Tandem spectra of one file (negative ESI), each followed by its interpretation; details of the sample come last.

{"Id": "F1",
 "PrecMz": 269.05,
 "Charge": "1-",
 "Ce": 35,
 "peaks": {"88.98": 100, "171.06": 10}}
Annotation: Likely inorganic or metal-containing ion. Confidence 0.65. RT 5.8 min.

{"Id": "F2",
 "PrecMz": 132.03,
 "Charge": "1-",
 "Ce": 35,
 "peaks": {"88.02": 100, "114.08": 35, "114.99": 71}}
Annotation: The ion is C4H6NO4-. This scan alone may not settle the call. RT 5.9 min.

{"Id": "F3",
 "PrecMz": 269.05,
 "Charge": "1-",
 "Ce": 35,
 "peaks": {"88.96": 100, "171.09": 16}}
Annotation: Likely inorganic or metal-containing ion. Confidence 0.65. RT 5.9 min.

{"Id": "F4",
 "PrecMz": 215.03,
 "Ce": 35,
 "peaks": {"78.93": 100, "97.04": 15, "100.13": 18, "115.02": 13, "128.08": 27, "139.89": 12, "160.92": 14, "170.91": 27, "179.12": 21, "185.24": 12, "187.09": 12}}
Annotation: Best ion formula, uncertain: C5H12O7P-. RT 5.9 min.

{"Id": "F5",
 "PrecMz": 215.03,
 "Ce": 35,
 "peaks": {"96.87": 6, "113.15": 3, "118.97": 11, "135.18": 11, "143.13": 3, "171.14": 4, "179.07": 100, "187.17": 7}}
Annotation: Best ion formula, uncertain: C5H12O7P-. RT 5.9 min.

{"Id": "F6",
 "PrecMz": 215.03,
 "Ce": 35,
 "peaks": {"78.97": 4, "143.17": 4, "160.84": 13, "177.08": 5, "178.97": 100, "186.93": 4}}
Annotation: Best ion formula, uncertain: C5H12O7P-. RT 5.9 min.

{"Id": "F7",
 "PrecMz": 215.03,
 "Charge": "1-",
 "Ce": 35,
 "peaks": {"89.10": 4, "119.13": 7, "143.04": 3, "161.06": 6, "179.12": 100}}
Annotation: Best ion formula, uncertain: C6H12ClO6-. This scan alone may not settle the call. RT 6.0 min.

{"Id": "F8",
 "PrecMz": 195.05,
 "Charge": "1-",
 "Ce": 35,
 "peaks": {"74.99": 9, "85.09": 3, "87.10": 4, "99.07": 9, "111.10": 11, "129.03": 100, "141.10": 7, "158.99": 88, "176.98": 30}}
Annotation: Best ion formula, uncertain: C6H11O7-. This scan alone may not settle the call. RT 6.0 min.

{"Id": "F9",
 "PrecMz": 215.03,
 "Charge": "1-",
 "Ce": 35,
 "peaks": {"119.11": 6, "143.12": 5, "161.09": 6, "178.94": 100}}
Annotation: Best ion formula, uncertain: C6H12ClO6-. This scan alone may not settle the call. RT 6.0 min.

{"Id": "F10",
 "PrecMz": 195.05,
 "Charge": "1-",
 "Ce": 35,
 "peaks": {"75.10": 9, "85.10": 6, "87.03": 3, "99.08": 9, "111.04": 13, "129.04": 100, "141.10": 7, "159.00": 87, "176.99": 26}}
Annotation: Best ion formula, uncertain: C6H11O7-. This scan alone may not settle the call. RT 6.0 min.

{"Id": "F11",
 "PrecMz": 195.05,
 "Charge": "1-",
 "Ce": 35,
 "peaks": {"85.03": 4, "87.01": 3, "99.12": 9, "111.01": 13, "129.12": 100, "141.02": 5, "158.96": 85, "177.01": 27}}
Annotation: Best ion formula, uncertain: C6H11O7-. This scan alone may not settle the call. RT 6.0 min.

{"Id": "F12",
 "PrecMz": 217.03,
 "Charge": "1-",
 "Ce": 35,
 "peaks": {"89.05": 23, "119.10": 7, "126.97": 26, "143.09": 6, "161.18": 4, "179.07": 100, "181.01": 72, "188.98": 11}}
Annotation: Best ion formula, uncertain: C6H12ClO6-. What was isolated is the M+2 isotope of that ion. RT 6.0 min.

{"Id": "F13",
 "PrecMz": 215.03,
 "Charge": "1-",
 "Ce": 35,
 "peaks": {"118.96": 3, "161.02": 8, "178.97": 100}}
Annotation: Best ion formula, uncertain: C6H12ClO6-. This scan alone may not settle the call. RT 6.1 min.

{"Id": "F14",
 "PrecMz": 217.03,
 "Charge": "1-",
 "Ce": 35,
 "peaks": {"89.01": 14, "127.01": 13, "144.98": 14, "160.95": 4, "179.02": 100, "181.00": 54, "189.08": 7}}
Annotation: Best ion formula, uncertain: C6H12ClO6-. What was isolated is the M+2 isotope of that ion. RT 6.1 min.

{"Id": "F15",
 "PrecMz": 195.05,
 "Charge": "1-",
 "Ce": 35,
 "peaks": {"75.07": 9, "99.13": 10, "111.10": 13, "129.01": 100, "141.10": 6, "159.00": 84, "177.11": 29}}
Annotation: Best ion formula, uncertain: C6H11O7-. This scan alone may not settle the call. RT 6.1 min.

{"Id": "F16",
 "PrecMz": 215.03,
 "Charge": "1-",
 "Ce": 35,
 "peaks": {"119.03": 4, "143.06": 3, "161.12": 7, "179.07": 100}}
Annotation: Best ion formula, uncertain: C6H12ClO6-. This scan alone may not settle the call. RT 6.1 min.

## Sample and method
Listed for the study as a whole: Jatropha curcas, blank sample
Instrument: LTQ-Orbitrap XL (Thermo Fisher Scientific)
This injection: isolate: KDRI2022_SE15_JC0001; tissue: fruit; organism: Jatropha curcas; dev stage: stage 1 (female flower-buds)
Study: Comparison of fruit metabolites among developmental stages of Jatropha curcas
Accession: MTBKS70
